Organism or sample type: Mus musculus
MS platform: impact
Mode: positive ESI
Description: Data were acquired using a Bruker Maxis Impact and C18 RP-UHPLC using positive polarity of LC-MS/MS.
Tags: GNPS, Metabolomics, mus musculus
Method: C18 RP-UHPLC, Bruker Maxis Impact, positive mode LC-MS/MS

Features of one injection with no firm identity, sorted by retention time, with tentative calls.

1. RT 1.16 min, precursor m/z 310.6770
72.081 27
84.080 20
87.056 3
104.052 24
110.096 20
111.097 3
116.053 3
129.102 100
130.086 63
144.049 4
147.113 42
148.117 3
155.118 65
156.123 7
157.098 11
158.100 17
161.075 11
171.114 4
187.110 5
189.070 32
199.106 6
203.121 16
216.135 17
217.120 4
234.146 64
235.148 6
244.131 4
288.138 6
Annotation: By mass alone: 84.080 C5H10N+, 72.081 C4H10N+. No confident formula. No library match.

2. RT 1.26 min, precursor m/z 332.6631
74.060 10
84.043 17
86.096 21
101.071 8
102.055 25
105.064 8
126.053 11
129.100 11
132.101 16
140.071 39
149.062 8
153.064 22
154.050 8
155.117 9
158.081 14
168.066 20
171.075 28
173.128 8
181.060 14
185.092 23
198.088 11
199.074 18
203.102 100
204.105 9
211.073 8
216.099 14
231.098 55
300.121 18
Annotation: By mass alone: 102.055 C4H8NO2+, 101.071 C4H9N2O+, 86.096 C5H12N+, 74.060 C3H8NO+. No confident formula. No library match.

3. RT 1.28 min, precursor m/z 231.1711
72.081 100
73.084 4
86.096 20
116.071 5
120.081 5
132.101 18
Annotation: C11H23N2O3+; most likely C11H22N2O3 as [M+H]+. No structure assigned. Likely class: Carboxylic acids and derivatives. A better scan would help confirm this.
Peak formulas, by exact mass: 72.081 C4H10N+ (loss of C7H13NO3) | 86.096 C5H12N+ (loss of C6H11NO3) | 116.071 C5H10NO2+ (loss of C6H13NO) | 132.101 C6H14NO2+ (loss of C5H9NO)

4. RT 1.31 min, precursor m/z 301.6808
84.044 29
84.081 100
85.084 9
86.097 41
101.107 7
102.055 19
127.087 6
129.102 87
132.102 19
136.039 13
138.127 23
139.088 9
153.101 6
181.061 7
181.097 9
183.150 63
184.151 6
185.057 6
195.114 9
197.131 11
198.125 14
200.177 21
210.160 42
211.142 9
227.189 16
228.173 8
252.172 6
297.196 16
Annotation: By mass alone: 101.107 C5H13N2+, 86.097 C5H12N+, 84.081 C5H10N+, 84.044 C4H6NO+. No confident formula. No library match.

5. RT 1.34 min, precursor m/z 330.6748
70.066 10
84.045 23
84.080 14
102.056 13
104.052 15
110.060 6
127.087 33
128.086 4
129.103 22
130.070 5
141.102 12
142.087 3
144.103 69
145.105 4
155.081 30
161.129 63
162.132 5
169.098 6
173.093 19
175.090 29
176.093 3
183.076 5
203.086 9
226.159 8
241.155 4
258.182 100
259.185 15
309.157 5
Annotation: By mass alone: 102.056 C4H8NO2+, 84.080 C5H10N+, 84.045 C4H6NO+, 70.066 C4H8N+. No confident formula. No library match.

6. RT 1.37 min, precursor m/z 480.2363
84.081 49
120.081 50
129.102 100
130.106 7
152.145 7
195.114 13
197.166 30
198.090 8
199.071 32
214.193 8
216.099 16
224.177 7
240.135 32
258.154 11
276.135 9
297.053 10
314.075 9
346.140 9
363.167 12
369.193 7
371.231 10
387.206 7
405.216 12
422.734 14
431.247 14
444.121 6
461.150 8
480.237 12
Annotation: By mass alone: 84.081 C5H10N+. No confident formula. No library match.

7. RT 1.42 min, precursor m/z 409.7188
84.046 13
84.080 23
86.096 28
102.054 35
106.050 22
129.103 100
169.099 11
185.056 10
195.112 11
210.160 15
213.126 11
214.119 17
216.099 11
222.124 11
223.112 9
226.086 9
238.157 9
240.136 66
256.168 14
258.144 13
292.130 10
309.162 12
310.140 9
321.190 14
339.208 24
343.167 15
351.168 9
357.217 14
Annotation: By mass alone: 102.054 C4H8NO2+, 86.096 C5H12N+, 84.080 C5H10N+. No confident formula. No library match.

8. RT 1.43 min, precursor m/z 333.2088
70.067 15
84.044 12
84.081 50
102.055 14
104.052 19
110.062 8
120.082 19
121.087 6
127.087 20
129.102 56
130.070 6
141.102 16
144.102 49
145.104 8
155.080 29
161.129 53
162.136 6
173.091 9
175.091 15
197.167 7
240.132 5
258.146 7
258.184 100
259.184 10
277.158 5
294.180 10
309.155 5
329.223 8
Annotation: By mass alone: 102.055 C4H8NO2+, 84.081 C5H10N+. No confident formula. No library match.

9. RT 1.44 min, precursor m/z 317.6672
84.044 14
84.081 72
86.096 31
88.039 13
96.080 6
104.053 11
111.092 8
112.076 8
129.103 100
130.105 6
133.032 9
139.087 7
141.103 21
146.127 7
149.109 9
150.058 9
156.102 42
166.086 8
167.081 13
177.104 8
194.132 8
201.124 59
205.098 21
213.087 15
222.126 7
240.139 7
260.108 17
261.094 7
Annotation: By mass alone: 112.076 C6H10NO+, 111.092 C6H11N2+, 88.039 C3H6NO2+, 86.096 C5H12N+, 84.081 C5H10N+. No confident formula. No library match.

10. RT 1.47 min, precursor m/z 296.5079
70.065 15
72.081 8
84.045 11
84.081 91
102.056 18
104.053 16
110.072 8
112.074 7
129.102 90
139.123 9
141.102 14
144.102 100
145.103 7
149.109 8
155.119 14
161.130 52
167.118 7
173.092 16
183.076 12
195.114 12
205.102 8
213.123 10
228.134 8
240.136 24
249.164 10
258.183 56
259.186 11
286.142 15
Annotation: By mass alone: 84.081 C5H10N+, 84.045 C4H6NO+, 72.081 C4H10N+, 70.065 C4H8N+. No confident formula. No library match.

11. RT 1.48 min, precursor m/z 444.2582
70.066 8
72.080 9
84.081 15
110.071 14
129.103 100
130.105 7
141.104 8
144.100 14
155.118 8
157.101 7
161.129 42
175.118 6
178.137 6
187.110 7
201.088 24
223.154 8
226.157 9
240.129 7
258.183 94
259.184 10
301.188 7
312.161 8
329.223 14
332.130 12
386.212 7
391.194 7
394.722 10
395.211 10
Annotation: By mass alone: 84.081 C5H10N+, 72.080 C4H10N+, 70.066 C4H8N+. No confident formula. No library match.

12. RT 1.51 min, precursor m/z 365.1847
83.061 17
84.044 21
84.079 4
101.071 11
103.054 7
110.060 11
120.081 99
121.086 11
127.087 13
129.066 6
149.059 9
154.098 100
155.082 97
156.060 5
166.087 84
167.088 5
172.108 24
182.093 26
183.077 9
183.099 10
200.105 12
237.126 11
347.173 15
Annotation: Likely Gln-Ala-Phe, CC(NC(=O)C(N)CCC(N)=O)C(=O)NC(Cc1ccccc1)C(=O)O or a close isomer (C17H24N4O5, [M+H]+). Likely class: Polypeptides.
Peak formulas, by exact mass: 83.061 C4H7N2+ | 84.044 C4H6NO+ | 84.079 C5H10N+ | 101.071 C4H9N2O+ | 103.054 C8H7+ | 110.060 C6H8NO+ | 127.087 C6H11N2O+ | 129.066 C5H9N2O2+ | 149.059 C9H9O2+ | 155.082 C7H11N2O2+ | 166.087 C9H12NO2+ (loss of C8H13N3O3) | 182.093 C13H12N+ (loss of C4H13N3O5) | 183.077 C8H11N2O3+ (loss of C9H14N2O2) | 200.105 C13H14NO+ (loss of C4H11N3O4)
Structure candidates for C17H24N4O5 [M+H]+, most likely first: Gln-Ala-Phe, CC(NC(=O)C(N)CCC(N)=O)C(=O)NC(Cc1ccccc1)C(=O)O, p=74% | not listed, p=26%

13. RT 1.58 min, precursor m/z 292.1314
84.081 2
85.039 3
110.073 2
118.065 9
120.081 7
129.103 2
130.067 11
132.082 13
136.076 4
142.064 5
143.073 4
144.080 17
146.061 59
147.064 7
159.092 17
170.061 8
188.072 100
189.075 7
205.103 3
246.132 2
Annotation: Composition C14H18N3O4+; not identified further.

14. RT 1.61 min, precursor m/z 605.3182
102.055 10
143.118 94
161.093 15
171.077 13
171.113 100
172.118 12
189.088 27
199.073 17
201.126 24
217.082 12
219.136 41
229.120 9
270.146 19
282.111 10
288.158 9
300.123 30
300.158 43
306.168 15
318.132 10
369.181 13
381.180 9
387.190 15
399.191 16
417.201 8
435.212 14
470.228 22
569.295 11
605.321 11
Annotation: C25H45N6O11+; most likely C25H44N6O11 as [M+H]+. No structure assigned.
Peak formulas, by exact mass: 102.055 C4H8NO2+ | 143.118 C7H15N2O+ | 171.077 C7H11N2O3+ | 201.126 C14H17O+ | 270.146 C17H20NO2+ | 282.111 C17H16NO3+ | 288.158 C17H22NO3+ | 300.158 C18H22NO3+ | 369.181 C14H29N2O9+ | 381.180 C22H25N2O4+ | 417.201 C22H29N2O6+ (loss of C3H16N4O5) | 470.228 C18H36N3O11+ (loss of C7H9N3) | 569.295 C25H41N6O9+ (loss of 2 H2O)

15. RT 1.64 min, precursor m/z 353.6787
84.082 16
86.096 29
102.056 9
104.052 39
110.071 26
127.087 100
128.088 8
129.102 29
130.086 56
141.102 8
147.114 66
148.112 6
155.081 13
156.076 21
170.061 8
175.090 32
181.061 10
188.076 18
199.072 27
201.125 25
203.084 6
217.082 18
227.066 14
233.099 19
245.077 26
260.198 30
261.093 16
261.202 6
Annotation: By mass alone: 102.056 C4H8NO2+, 86.096 C5H12N+, 84.082 C5H10N+. No confident formula. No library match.

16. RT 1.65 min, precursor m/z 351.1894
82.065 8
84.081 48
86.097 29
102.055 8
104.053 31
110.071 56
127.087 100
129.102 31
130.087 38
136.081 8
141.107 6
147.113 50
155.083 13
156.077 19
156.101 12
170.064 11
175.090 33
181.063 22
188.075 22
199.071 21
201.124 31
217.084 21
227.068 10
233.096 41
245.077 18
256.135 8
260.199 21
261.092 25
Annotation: By mass alone: 127.087 C6H11N2O+, 102.055 C4H8NO2+, 86.097 C5H12N+, 84.081 C5H10N+, 82.065 C5H8N+. No confident formula. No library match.

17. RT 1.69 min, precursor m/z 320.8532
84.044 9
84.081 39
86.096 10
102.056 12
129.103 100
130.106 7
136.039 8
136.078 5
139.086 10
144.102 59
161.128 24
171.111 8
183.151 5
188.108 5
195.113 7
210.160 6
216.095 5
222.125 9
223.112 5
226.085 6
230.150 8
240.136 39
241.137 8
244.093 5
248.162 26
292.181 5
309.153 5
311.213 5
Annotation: By mass alone: 102.056 C4H8NO2+, 86.096 C5H12N+, 84.081 C5H10N+, 84.044 C4H6NO+. No confident formula. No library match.

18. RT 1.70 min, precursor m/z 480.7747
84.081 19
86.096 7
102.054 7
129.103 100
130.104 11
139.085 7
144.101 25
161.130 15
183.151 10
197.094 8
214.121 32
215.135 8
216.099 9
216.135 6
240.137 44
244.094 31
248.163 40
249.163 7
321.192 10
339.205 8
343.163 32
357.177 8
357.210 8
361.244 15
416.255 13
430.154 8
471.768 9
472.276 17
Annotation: By mass alone: 102.054 C4H8NO2+, 86.096 C5H12N+, 84.081 C5H10N+. No confident formula. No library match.

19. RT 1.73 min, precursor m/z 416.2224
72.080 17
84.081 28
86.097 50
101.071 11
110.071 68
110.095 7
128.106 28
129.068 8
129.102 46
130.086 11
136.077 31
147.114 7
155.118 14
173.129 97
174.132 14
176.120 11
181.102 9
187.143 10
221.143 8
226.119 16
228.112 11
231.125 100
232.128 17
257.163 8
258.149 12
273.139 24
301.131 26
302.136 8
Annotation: By mass alone: 155.118 C8H15N2O+, 101.071 C4H9N2O+, 86.097 C5H12N+, 84.081 C5H10N+, 72.080 C4H10N+. No confident formula. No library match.
